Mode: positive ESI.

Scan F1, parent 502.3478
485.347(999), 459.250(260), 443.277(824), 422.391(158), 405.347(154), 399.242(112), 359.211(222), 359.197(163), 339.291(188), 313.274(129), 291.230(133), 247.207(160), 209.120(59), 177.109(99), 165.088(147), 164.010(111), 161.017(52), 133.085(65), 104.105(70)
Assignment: Mass differences fit C3H9N to 443.277, SO3 to 422.391. Formula: undetermined. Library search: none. RT 1.6 min.

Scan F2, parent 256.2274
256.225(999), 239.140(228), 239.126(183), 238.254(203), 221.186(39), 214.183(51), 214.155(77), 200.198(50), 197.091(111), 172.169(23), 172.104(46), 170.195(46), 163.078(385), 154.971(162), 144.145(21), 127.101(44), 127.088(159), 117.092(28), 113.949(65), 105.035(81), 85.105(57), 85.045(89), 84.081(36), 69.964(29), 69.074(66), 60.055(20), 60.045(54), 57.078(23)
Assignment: Ion formula probably C15H30NO2+. This scan alone may not settle the call. RT 1.6 min.

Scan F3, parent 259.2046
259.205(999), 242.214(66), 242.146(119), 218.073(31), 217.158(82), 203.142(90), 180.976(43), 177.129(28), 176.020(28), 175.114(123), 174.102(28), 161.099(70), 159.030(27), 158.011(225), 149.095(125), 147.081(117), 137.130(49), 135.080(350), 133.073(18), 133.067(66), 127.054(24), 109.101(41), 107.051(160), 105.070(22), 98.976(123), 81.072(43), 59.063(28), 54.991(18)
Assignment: Ion formula probably C18H27O+. RT 1.6 min.

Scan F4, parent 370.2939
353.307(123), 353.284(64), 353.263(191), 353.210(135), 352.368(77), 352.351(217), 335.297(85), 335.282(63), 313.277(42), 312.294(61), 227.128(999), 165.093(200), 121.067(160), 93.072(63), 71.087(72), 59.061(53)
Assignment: Fragments with one fitting formula: 59.061 C2H7N2+. Formula: undetermined. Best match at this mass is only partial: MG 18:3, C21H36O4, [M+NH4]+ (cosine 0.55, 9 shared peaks). RT 1.6 min.

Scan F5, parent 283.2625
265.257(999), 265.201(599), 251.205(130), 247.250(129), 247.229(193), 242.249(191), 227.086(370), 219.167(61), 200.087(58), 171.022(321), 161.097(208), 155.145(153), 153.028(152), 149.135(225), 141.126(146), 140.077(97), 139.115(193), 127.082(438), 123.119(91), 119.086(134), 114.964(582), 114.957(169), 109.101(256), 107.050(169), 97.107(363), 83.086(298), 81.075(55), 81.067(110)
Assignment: Fragments with one fitting formula: 109.101 C8H13+, 83.086 C6H11+. Formula: undetermined. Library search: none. RT 1.6 min.

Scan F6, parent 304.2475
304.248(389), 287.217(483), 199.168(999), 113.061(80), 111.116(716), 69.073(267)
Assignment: Ion formula probably C16H34NO4+. Another ion of the same compound would help confirm this. RT 1.6 min.
Peak assignments: 111.116 = C8H15+ | 113.061 = C6H9O2+ | 199.168 = C12H23O2+ | 304.248 = C16H34NO4+ precursor

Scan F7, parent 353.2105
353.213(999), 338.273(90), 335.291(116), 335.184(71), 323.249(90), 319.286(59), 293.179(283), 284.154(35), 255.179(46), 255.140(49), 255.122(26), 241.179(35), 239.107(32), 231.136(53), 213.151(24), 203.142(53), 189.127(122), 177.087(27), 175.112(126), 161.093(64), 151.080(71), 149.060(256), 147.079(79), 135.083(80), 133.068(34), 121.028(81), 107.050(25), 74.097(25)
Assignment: Ion formula probably C23H29O3+. This scan alone may not settle the call. RT 1.6 min.

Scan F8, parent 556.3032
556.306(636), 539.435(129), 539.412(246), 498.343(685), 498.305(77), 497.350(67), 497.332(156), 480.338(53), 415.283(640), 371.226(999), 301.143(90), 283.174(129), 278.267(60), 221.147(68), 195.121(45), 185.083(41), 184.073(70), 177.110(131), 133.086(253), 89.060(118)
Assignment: Mass differences fit C2H8NO4P to 415.283. Fragments with one fitting formula: 89.060 C4H9O2+. Formula: undetermined. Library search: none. RT 1.6 min.

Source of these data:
Source: Mus musculus
Study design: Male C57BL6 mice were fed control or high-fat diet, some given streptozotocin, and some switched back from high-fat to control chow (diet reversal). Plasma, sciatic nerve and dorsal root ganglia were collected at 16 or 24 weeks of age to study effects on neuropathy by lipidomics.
Treatment: high-fat diet plus streptozotocin
Material: dorsal root ganglia
Time: 16 weeks of age
Strain: C57BL/6
Dataset: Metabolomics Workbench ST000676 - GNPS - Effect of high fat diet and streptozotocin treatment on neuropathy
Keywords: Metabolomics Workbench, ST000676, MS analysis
